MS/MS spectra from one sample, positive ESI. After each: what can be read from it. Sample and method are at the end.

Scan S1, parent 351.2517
351.252 | 100% (precursor)
310.236 | 17%
293.211 | 41% (C18H29O3+)
292.227 | 48%
277.216 | 44% (C18H29O2+)
259.206 | 23% (C18H27O+)
161.133 | 24% (C12H17+)
151.112 | 54% (C10H15O+)
147.117 | 31% (C11H15+)
135.117 | 30% (C10H15+)
133.101 | 33%
121.101 | 30%
119.085 | 27% (C9H11+)
109.101 | 27% (C8H13+)
107.086 | 38% (C8H11+)
105.070 | 24% (C8H9+)
99.080 | 21% (C6H11O+)
95.086 | 36% (C7H11+)
95.049 | 24% (C6H7O+)
93.070 | 39% (C7H9+)
91.054 | 18% (C7H7+)
83.086 | 23% (C6H11+)
81.070 | 50% (C6H9+)
79.054 | 23% (C6H7+)
71.086 | 27% (C5H11+)
69.070 | 37% (C5H9+)
67.055 | 36% (C5H7+)
55.055 | 17% (C4H7+)
Call: Ion formula C21H35O4+; adduct and structure open. This scan alone may not settle the call. (p = 0.92). RT = 5.1 min

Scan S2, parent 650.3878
615.351 | 16% (C35H51O9+)
458.335 | 23%
457.332 | 61% (C29H45O4+)
439.322 | 20% (C29H43O3+)
421.310 | 9% (C29H41O2+)
411.326 | 36% (C28H43O2+)
393.316 | 40% (C28H41O+)
337.252 | 8% (C24H33O+)
233.154 | 8% (C15H21O2+)
217.159 | 25% (C15H21O+)
199.147 | 8% (C15H19+)
189.164 | 11% (C14H21+)
177.164 | 30% (C13H21+)
175.148 | 21% (C13H19+)
173.132 | 18% (C13H17+)
161.133 | 10% (C12H17+)
155.010 | 8%
149.132 | 9% (C11H17+)
149.096 | 100% (C10H13O+)
147.116 | 19% (C11H15+)
140.068 | 8%
135.117 | 21% (C10H15+)
133.101 | 10%
121.101 | 8%
109.101 | 21% (C8H13+)
107.085 | 8% (C8H11+)
95.085 | 11% (C7H11+)
81.070 | 18% (C6H9+)
Call: Likely formula C35H52O10 ([M+NH4]+, ion C35H56NO10+). (p = 0.90). RT = 4.6 min

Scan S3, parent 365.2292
365.230 | 100% (precursor)
347.221 | 1%
177.055 | 1%
147.117 | 1% (C11H15+)
145.101 | 1% (C11H13+)
133.101 | 1%
123.117 | 1% (C9H15+)
121.101 | 1%
111.042 | 2% (C4H8NaO2+)
109.101 | 1% (C8H13+)
95.085 | 2% (C7H11+)
93.070 | 1% (C7H9+)
85.065 | 1% (C5H9O+)
85.029 | 1% (C4H5O2+)
81.070 | 2% (C6H9+)
79.054 | 1% (C6H7+)
72.081 | 1%
69.070 | 1% (C5H9+)
57.070 | 1% (C4H9+)
Call: Tentative composition C19H34NaO5+. This ion alone may not settle the call. (p = 0.67). RT = 4.6 min

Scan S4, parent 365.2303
365.230 | 100% (precursor)
348.222 | 2%
347.261 | 1%
347.220 | 12% (C19H32NaO4+)
265.141 | 1% (C13H22NaO4+)
235.132 | 1%
209.115 | 3% (C10H18NaO3+)
177.055 | 1%
149.096 | 1% (C10H13O+)
145.100 | 1% (C11H13+)
135.117 | 1% (C10H15+)
133.102 | 1%
131.086 | 1% (C10H11+)
123.116 | 1% (C9H15+)
121.101 | 1%
109.101 | 1% (C8H13+)
107.085 | 1% (C8H11+)
105.070 | 1% (C8H9+)
95.086 | 3% (C7H11+)
93.070 | 1% (C7H9+)
81.070 | 1% (C6H9+)
69.070 | 1% (C5H9+)
67.055 | 1% (C5H7+)
57.070 | 1% (C4H9+)
Call: Likely formula C19H34O5 ([M+Na]+, ion C19H34NaO5+). (p = 0.75). RT = 4.8 min

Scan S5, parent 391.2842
374.276 | 15%
373.273 | 52% (C24H37O3+)
372.262 | 36%
356.267 | 30%
355.263 | 91% (C24H35O2+)
354.250 | 18%
337.252 | 30% (C24H33O+)
328.271 | 15%
327.267 | 56% (C23H35O+)
326.256 | 58%
310.260 | 30%
309.257 | 100% (C23H33+)
215.180 | 38% (C16H23+)
213.164 | 16% (C16H21+)
201.164 | 15% (C15H21+)
199.148 | 21% (C15H19+)
161.133 | 27% (C12H17+)
159.117 | 16% (C12H15+)
149.133 | 22% (C11H17+)
149.023 | 14% (C8H5O3+)
148.120 | 23%
147.117 | 48% (C11H15+)
145.101 | 50% (C11H13+)
121.101 | 14%
109.101 | 18% (C8H13+)
107.086 | 17% (C8H11+)
95.086 | 24% (C7H11+)
81.070 | 21% (C6H9+)
Call: Likely 12-Ketolithocholic acid, CC(CCC(=O)O)C1CCC2C3CCC4CC(O)CCC4(C)C3CC(=O)C12C or a close isomer (C24H38O4, [M+H]+). (p = 0.81). RT = 4.8 min.
Candidates for C24H38O4 [M+H]+, with the chance of each: 12-Ketolithocholic acid, CC(CCC(=O)O)C1CCC2C3CCC4CC(O)CCC4(C)C3CC(=O)C12C: 0.36; CC(CCC(=O)O)C1CCC2C3CCC4CCCCC4(C)C3C(=O)C(O)C12C: 0.07; 3beta-Hydroxy-11-oxo-5beta-cholan-24-oic Acid, CC(CCC(=O)O)C1CCC2C3CCC4CC(O)CCC4(C)C3C(=O)CC12C: 0.04; 3a,7k-chenodeoxy-cholic-acid, CC(CCC(=O)O)C1CCC2C3C(=O)CC4CC(O)CCC4(C)C3CCC12C: 0.04; 7beta-Hydroxy-12-oxo-5beta-cholan-24-oic Acid, CC(CCC(=O)O)C1CCC2C3C(O)CC4CCCCC4(C)C3CC(=O)C12C: 0.04; something else: 0.45

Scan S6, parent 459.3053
413.304 | 30% (C25H42NaO3+)
201.164 | 30% (C15H21+)
193.122 | 77% (C12H17O2+)
189.127 | 46% (C13H17O+)
187.148 | 44% (C14H19+)
185.132 | 32% (C14H17+)
175.148 | 41% (C13H19+)
175.112 | 37% (C12H15O+)
173.133 | 50% (C13H17+)
171.117 | 30% (C13H15+)
163.148 | 34% (C12H19+)
161.132 | 46% (C12H17+)
159.117 | 63% (C12H15+)
157.101 | 36% (C12H13+)
149.133 | 81% (C11H17+)
149.096 | 100% (C10H13O+)
147.117 | 71% (C11H15+)
145.101 | 43% (C11H13+)
135.117 | 34% (C10H15+)
133.101 | 44%
121.101 | 39%
119.086 | 50% (C9H11+)
109.101 | 39% (C8H13+)
107.086 | 45% (C8H11+)
105.070 | 31% (C8H9+)
95.086 | 60% (C7H11+)
93.070 | 32% (C7H9+)
81.070 | 38% (C6H9+)
Call: Tentative composition C26H44NaO5+. This ion alone may not settle the call. (p = 0.70). RT = 4.5 min

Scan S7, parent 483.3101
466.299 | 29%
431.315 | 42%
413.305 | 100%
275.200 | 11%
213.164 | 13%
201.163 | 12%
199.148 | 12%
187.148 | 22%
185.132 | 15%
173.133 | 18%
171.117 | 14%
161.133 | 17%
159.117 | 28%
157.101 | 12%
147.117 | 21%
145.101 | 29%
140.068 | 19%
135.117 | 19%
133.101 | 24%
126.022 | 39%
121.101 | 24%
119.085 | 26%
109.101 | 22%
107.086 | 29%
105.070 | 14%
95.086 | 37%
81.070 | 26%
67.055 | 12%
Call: Low-mass fragments fit 173.133 C13H17+, 171.117 C13H15+, 161.133 C12H17+, 159.117 C12H15+, 157.101 C12H13+, 147.117 C11H15+, 145.101 C11H13+, 135.117 C10H15+, 119.085 C9H11+, 109.101 C8H13+, 107.086 C8H11+, 105.070 C8H9+, 95.086 C7H11+, 81.070 C6H9+, 67.055 C5H7+. No confident formula. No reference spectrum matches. RT = 4.6 min

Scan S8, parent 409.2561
409.257 | 100% (precursor)
357.279 | 11%
355.264 | 6%
279.232 | 8% (C18H31O2+)
269.135 | 5% (C12H22NaO5+)
201.163 | 5% (C15H21+)
187.148 | 5% (C14H19+)
173.132 | 6% (C13H17+)
161.133 | 5% (C12H17+)
159.117 | 7% (C12H15+)
149.133 | 5% (C11H17+)
149.097 | 7% (C10H13O+)
147.117 | 5% (C11H15+)
145.101 | 7% (C11H13+)
135.117 | 8% (C10H15+)
135.081 | 6% (C9H11O+)
133.101 | 6%
127.112 | 4% (C8H15O+)
121.101 | 5%
119.086 | 7% (C9H11+)
109.101 | 10% (C8H13+)
107.086 | 8% (C8H11+)
105.070 | 5% (C8H9+)
95.086 | 10% (C7H11+)
93.070 | 5% (C7H9+)
81.070 | 9% (C6H9+)
69.070 | 4% (C5H9+)
57.070 | 6% (C4H9+)
Call: Likely formula C21H38O6 ([M+Na]+, ion C21H38NaO6+). This ion alone may not settle the call. (p = 0.71). RT = 4.7 min

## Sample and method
Sample origin: Mus musculus
Mass spectrometer: Q Exactive
Study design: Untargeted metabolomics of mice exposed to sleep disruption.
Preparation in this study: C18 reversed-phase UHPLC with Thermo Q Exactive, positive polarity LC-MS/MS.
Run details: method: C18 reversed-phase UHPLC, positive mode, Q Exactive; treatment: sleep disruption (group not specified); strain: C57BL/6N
Study: ONR MouseStudy
Tags: Sleep disruption
